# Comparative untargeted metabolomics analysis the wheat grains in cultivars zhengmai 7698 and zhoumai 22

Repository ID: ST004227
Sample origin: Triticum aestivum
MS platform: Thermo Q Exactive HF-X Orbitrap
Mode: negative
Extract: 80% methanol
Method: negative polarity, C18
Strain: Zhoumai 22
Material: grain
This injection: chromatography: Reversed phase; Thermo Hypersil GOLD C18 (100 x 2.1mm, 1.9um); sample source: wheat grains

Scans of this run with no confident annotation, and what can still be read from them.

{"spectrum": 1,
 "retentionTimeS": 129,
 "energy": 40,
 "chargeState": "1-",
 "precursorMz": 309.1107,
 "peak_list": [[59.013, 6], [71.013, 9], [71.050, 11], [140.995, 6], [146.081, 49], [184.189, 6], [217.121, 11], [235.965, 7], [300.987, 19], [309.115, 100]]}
No confident match or formula.

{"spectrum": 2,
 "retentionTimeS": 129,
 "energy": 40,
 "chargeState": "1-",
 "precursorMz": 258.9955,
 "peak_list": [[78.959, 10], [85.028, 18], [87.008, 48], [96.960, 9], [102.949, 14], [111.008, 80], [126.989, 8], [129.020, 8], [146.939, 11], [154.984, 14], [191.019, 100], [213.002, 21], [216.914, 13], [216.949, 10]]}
Not annotated. The spectrum may be mixed.

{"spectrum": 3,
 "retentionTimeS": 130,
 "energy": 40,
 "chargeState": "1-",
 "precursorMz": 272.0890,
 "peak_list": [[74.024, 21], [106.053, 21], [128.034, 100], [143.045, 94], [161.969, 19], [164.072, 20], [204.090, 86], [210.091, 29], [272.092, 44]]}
Ion C10H14N3O6-, likely [M-H]- of C10H15N3O6; structure open. A better scan would help confirm this.
Ranked candidates for C10H15N3O6 [M-H]-: C=C(NC(=O)CCC(N)C(=O)O)C(=O)NCC(=O)O 0.39 | COC(=O)C=CC(=O)NCC(N)C(=O)NCC(=O)O 0.09 | none of these 0.52
Annotated peaks: 74.024 = C2H4NO2- loss of C8H10N2O4 | 106.053 = C6H6N2-• | 128.034 = C5H6NO3- loss of C5H8N2O3 | 143.045 = C5H7N2O3- loss of C5H7NO3

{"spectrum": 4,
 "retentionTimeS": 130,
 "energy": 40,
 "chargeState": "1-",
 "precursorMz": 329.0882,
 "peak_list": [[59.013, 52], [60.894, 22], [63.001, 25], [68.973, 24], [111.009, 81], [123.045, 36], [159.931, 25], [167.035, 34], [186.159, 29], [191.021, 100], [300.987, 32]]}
Neutral losses: C6H10O5 to 167.035. The spectrum may be mixed.

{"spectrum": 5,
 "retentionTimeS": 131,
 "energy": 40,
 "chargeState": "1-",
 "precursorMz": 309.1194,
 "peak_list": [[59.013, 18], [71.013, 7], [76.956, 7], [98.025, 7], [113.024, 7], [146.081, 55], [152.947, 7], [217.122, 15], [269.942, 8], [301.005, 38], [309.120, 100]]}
Unassigned. The spectrum may be mixed.

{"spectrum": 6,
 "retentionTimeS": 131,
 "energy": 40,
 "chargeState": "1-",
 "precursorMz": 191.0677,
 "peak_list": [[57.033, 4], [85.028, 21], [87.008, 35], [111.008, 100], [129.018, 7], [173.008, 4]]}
Best ion formula, uncertain: C6H11N2O5-. The spectrum may be mixed.
Annotated peaks: 85.028 = C4H5O2- loss of C2H6N2O3 | 87.008 = C3H3O3- loss of C3H8N2O2 | 111.008 = C5H3O3- loss of CH8N2O2 | 129.018 = C5H5O4- loss of CH6N2O

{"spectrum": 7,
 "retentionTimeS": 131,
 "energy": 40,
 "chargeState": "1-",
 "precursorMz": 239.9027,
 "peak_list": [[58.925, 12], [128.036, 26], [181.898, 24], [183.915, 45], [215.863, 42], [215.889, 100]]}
Likely inorganic or metal-containing ion.

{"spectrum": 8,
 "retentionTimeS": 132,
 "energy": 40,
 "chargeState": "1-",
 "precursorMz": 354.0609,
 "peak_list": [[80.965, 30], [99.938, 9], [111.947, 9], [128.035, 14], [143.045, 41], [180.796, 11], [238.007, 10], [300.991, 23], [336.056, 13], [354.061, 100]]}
Unknown.

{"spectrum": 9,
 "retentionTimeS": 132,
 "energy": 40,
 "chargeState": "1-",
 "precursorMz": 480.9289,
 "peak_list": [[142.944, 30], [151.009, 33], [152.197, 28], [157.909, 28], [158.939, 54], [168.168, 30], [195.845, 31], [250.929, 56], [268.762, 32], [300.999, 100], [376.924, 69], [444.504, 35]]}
Likely inorganic or metal-containing ion.

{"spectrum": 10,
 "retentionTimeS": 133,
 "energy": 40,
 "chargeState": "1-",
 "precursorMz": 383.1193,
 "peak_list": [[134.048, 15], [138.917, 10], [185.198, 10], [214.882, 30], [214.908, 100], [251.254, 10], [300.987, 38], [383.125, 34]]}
Best ion formula, uncertain: C14H23O12-. This ion alone may not settle the call. Some main peaks are unassigned, so the spectrum may be mixed.

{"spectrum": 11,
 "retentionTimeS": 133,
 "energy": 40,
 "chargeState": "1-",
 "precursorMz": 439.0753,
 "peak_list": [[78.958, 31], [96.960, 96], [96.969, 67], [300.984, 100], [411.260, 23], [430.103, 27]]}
Likely inorganic or metal-containing ion.

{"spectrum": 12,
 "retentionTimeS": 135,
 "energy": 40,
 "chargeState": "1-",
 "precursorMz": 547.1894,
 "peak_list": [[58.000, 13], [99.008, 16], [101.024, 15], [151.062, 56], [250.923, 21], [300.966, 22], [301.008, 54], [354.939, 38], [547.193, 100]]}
Unassigned.

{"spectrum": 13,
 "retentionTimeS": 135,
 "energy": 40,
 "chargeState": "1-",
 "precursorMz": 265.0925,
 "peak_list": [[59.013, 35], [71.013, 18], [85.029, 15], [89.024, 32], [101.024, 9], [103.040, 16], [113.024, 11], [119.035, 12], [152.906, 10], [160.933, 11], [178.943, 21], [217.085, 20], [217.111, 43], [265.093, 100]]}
The ion is C10H17O8-. A better scan would help confirm this.
Annotated peaks: 59.013 = C2H3O2- | 71.013 = C3H3O2- loss of C7H14O6 | 85.029 = C4H5O2- loss of C6H12O6 | 89.024 = C3H5O3- loss of C7H12O5 | 101.024 = C4H5O3- loss of C6H12O5 | 103.040 = C4H7O3- loss of C6H10O5 | 113.024 = C5H5O3- loss of C5H12O5 | 119.035 = C4H7O4- loss of C6H10O4 | 265.093 = C10H17O8- (precursor)

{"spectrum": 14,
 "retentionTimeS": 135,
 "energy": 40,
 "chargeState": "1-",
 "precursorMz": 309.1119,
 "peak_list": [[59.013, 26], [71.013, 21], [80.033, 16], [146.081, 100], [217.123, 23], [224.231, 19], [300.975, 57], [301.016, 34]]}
Unknown. The spectrum may be mixed.

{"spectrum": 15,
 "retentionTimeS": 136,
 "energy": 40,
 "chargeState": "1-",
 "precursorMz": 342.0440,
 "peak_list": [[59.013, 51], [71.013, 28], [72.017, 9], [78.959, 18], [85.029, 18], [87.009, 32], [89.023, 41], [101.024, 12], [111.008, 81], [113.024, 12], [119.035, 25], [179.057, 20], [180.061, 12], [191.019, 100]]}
Not annotated. The spectrum may be mixed.

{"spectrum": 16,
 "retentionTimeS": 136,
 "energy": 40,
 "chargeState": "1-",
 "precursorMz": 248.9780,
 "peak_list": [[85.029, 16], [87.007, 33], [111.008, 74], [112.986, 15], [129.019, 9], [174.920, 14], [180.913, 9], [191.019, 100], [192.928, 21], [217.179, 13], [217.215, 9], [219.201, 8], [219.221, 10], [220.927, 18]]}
Likely inorganic or metal-containing ion. A better scan would help confirm this.

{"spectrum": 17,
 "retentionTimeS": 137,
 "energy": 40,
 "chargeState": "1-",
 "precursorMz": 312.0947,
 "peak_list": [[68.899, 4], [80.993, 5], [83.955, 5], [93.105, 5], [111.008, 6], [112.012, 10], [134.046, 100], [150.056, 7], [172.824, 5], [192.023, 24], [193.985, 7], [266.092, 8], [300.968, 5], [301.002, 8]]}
The ion is C11H14N5O6-. A better scan would help confirm this.
Annotated peaks: 111.008 = C5H3O3- | 134.046 = C5H4N5- loss of C6H10O6

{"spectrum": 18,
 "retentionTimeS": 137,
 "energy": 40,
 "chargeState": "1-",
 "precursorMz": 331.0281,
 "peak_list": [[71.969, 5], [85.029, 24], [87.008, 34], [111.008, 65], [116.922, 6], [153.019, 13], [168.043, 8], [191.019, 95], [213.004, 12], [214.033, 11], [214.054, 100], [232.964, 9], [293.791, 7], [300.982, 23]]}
Unknown.

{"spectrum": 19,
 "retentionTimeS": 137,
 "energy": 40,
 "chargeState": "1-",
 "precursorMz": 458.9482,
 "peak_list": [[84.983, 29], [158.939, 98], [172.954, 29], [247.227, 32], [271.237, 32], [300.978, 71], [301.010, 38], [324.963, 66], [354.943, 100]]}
Likely inorganic or metal-containing ion.

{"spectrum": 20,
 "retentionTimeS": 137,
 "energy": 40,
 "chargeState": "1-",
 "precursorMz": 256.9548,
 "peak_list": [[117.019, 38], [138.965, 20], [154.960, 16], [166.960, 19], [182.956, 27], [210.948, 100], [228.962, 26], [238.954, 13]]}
Likely inorganic or metal-containing ion.

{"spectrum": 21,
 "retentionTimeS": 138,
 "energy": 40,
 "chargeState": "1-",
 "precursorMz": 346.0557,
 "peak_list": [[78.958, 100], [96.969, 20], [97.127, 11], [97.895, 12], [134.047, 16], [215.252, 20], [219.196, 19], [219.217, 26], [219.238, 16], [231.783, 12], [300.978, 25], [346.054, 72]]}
Tentatively adenosine 5'-monophosphate, Nc1ncnc2c1ncn2C1OC(COP(=O)(O)O)C(O)C1O or a related isomer (C10H14N5O7P, [M-H]-).

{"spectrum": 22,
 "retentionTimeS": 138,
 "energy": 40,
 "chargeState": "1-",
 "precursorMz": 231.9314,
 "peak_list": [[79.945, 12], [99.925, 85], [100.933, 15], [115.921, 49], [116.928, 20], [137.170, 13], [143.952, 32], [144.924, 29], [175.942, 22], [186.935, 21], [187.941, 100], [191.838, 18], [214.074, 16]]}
Likely inorganic or metal-containing ion.

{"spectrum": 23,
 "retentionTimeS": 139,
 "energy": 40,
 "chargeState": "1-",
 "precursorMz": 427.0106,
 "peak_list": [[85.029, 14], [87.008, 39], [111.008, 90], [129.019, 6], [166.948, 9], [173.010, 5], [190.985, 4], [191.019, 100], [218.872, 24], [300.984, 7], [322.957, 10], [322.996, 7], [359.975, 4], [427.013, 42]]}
Not annotated.

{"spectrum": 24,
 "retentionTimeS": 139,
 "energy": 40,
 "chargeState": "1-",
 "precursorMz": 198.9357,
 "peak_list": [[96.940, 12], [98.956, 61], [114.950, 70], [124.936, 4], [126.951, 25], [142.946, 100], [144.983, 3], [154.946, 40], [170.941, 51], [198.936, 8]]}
Likely inorganic or metal-containing ion.

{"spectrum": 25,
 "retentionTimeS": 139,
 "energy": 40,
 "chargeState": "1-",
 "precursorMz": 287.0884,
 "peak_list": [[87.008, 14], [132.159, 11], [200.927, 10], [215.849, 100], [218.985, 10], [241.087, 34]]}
Best ion formula, uncertain: C11H15N2O7-. A better scan would help confirm this. Some main peaks are unassigned, so the spectrum may be mixed.

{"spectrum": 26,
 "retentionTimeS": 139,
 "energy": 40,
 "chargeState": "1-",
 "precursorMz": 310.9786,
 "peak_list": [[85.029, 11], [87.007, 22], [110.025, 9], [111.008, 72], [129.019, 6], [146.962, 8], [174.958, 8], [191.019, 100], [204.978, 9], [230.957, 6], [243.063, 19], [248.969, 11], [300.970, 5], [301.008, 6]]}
Unassigned. The spectrum may be mixed.

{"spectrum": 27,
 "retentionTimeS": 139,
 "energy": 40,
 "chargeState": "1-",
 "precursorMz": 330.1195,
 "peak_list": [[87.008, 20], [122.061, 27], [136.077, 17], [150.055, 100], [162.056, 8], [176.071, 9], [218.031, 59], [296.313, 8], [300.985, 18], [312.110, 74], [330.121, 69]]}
Neutral losses: C6H12O6 to 150.055.

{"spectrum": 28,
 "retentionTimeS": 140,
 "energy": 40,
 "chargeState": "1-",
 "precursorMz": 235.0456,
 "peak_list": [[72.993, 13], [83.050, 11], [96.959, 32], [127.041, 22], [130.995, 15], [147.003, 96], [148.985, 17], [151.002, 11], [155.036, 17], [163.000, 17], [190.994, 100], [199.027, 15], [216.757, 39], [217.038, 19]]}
Best ion formula, uncertain: C8H11O8-. Some main peaks are unassigned, so the spectrum may be mixed. The spectrum may be mixed.

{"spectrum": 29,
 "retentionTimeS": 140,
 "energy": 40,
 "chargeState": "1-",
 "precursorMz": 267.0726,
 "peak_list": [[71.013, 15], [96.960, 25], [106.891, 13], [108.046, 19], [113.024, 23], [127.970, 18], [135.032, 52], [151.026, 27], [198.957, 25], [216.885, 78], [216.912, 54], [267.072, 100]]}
Not annotated.
